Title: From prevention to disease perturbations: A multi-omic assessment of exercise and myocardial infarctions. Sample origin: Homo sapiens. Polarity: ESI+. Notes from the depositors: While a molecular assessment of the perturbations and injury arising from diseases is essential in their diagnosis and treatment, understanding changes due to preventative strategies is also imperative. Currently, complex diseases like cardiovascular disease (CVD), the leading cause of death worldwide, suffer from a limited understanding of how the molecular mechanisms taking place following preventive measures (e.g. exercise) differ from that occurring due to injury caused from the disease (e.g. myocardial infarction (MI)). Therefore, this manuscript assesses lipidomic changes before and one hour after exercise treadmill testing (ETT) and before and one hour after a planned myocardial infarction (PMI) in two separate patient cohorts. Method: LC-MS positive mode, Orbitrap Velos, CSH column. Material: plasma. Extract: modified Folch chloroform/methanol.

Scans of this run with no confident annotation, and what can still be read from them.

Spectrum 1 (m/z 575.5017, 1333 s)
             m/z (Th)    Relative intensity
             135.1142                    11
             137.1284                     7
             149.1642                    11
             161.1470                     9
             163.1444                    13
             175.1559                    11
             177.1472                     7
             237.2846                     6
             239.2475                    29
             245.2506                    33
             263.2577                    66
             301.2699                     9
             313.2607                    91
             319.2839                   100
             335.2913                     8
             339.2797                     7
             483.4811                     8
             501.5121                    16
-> The ion is C37H67O4+. A better scan would help confirm this. Much of the strong signal is not assigned to this ion.

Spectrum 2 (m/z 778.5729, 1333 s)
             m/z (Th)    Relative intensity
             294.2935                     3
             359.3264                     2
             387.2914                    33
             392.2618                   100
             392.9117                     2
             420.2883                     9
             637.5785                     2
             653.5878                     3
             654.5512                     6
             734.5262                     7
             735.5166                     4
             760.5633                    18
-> The ion is C45H81NO7P+. A better scan would help confirm this.
Peak assignments: 760.5633 C45H79NO6P+; 387.2914 C28H37N+•

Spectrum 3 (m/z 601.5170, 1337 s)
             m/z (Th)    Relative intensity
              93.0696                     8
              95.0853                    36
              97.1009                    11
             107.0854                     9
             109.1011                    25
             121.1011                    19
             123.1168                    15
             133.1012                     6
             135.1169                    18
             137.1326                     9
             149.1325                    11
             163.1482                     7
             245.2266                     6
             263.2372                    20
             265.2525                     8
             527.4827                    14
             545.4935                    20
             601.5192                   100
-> Tentative composition C39H69O4+.
Peak assignments: 601.5192 C39H69O4+ (precursor); 545.4935 C36H65O3+; 527.4827 C36H63O2+; 265.2525 C18H33O+; 263.2372 C18H31O+; 245.2266 C18H29+; 163.1482 C12H19+; 149.1325 C11H17+; 137.1326 C10H17+; 135.1169 C10H15+; 133.1012 C10H13+; 123.1168 C9H15+; 121.1011 C9H13+; 109.1011 C8H13+; 107.0854 C8H11+; 97.1009 C7H13+; 95.0853 C7H11+; 93.0696 C7H9+

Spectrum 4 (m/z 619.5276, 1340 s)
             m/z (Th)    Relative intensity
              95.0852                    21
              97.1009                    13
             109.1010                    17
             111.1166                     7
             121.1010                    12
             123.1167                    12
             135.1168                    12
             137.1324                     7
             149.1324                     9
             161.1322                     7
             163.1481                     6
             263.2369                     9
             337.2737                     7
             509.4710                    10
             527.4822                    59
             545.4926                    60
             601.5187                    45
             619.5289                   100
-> C39H71O5+; most likely C39H70O5 as [M+H]+. No structure assigned.
Peak assignments: 619.5289 C39H71O5+ (precursor); 601.5187 C39H69O4+; 545.4926 C36H65O3+; 527.4822 C36H63O2+; 509.4710 C36H61O+; 337.2737 C21H37O3+; 263.2369 C18H31O+; 163.1481 C12H19+; 161.1322 C12H17+; 149.1324 C11H17+; 137.1324 C10H17+; 135.1168 C10H15+; 123.1167 C9H15+; 121.1010 C9H13+; 111.1166 C8H15+; 109.1010 C8H13+; 97.1009 C7H13+; 95.0852 C7H11+

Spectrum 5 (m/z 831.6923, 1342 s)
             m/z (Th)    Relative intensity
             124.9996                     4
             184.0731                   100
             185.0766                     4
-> C47H96N2O7P+; most likely C47H95N2O7P as [M+H]+. No structure assigned.
Peak assignments: 184.0731 C5H15NO4P+; 124.9996 C2H6O4P+

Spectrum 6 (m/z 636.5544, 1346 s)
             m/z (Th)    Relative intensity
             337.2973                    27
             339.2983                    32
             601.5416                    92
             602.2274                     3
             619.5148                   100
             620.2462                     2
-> Tentative composition C39H74NO5+. A better scan would help confirm this.

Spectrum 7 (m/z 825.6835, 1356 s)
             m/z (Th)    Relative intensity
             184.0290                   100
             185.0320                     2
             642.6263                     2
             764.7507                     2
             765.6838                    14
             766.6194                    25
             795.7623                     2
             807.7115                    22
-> Probably SM 43:3;O2, C48H93N2O6P, as [M+H]+. A better scan would help confirm this.
Peak assignments: 184.0290 C8H9O3P+•

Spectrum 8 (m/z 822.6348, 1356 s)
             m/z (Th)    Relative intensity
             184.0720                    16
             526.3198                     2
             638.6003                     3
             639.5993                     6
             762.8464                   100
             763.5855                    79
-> Tentative composition C48H89NO7P+. A better scan would help confirm this. Much of the strong signal is not assigned to this ion.

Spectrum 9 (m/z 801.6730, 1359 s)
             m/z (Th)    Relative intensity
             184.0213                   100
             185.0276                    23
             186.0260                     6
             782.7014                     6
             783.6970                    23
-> Tentative composition C46H92N2O6P+. What was isolated is the M+2 isotope of that ion.

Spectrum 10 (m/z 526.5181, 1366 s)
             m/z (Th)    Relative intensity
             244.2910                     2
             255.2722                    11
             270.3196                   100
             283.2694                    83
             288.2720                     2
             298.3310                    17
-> The ion is C33H68NO3+. A better scan would help confirm this.

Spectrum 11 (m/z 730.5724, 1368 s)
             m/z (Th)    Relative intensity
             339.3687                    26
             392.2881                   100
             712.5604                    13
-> The ion is C41H81NO7P+. Much of the strong signal is not assigned to this ion.

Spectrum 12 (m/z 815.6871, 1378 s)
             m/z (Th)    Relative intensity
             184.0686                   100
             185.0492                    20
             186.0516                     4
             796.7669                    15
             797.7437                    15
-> Tentative composition C47H94N2O6P+. What was isolated is the M+2 isotope of that ion.

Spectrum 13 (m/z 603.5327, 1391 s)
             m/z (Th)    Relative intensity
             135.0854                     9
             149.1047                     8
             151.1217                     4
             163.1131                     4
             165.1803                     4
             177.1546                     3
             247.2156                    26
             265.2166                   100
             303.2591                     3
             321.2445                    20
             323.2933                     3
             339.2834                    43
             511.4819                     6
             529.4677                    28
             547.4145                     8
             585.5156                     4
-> Tentative composition C39H71O4+.

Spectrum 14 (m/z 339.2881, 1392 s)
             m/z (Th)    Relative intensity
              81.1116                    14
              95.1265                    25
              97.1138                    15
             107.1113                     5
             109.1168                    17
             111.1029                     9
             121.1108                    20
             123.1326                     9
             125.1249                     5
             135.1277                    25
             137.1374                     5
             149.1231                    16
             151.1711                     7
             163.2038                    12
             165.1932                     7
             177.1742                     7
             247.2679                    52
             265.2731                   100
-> The ion is C21H39O3+. A better scan would help confirm this. Much of the strong signal is not assigned to this ion.

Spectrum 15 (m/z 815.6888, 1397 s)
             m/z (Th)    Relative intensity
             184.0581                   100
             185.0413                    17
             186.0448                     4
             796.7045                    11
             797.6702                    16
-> Tentative composition C47H94N2O6P+. What was isolated is the M+2 isotope of that ion.

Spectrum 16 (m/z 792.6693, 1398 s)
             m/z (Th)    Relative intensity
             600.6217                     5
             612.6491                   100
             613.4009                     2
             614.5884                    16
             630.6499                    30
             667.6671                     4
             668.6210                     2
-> Tentative composition C48H90NO7+.

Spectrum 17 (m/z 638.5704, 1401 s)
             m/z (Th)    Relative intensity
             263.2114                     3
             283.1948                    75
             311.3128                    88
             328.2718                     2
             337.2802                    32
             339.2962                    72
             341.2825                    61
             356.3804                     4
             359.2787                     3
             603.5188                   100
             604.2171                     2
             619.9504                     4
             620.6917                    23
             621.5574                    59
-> Tentative composition C39H76NO5+. Much of the strong signal is not assigned to this ion.

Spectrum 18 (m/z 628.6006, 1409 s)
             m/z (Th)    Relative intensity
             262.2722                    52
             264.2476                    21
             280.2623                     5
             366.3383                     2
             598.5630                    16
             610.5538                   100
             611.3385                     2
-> The ion is C42H78NO2+. A better scan would help confirm this. Much of the strong signal is not assigned to this ion.

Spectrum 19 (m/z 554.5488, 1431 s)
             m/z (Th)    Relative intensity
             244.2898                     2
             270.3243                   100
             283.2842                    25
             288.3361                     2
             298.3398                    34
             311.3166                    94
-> Tentative composition C35H72NO3+. A better scan would help confirm this.

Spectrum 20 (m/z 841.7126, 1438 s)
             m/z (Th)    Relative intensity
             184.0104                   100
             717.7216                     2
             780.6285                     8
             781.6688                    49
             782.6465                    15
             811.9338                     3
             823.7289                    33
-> Tentative composition C49H98N2O6P+. A better scan would help confirm this.

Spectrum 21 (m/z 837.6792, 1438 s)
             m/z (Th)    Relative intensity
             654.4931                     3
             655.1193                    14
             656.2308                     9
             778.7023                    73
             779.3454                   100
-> The ion is C47H95N2NaO6P+. A better scan would help confirm this. Much of the strong signal is not assigned to this ion.

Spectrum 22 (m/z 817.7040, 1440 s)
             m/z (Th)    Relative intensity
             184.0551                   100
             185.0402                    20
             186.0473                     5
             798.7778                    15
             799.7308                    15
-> Tentative composition C47H96N2O6P+. What was isolated is the M+2 isotope of that ion.

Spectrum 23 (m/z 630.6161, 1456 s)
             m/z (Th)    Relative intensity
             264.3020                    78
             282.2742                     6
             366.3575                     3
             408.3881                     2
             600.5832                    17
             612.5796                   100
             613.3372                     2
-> The ion is C42H80NO2+. A better scan would help confirm this.

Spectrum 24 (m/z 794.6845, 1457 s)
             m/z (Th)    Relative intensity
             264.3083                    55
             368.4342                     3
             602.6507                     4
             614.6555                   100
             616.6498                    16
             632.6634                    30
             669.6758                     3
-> The ion is C48H92NO7+. A better scan would help confirm this.

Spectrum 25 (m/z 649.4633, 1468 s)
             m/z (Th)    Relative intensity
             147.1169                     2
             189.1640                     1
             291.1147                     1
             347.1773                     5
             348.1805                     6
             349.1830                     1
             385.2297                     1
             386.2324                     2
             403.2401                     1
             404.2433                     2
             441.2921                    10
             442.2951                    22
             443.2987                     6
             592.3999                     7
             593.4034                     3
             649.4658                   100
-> Tentative composition C42H64O3P+. What was isolated is the M+2 isotope of that ion.
